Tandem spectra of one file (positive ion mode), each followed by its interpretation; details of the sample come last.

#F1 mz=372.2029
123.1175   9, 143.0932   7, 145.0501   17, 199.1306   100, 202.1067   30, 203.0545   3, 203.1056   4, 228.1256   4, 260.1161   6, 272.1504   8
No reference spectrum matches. Formula: undetermined. Low-mass fragments fit 123.1175 C9H15+. It comes off at 3.5 min.

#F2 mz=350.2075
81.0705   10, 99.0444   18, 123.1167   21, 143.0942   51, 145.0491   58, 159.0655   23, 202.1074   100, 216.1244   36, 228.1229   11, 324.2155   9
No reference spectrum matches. Ranked ion formulas (unconfirmed): C18H28N3O4+ 0.71. If right, neutral C18H27N3O4, [M+H]+. Under C18H28N3O4+: fragment formulas: 228.1229 C11H18NO4+, 216.1244 C10H18NO4+, 202.1074 C9H16NO4+, 159.0655 C7H11O4+, 145.0491 C6H9O4+, 123.1167 C9H15+, 99.0444 C5H7O2+, 81.0705 C6H9+. It comes off at 3.7 min.

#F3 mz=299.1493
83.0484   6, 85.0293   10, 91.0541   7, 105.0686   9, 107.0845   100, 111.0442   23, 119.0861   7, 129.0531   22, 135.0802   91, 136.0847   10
Ion formula probably C15H23O6+. The call may need more than this one scan. It comes off at 3.9 min.

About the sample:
Mass spectrometer: maXis
Sample: run type: blank; method: C18 RP-UHPLC, positive ESI, maXis Impact
Dataset: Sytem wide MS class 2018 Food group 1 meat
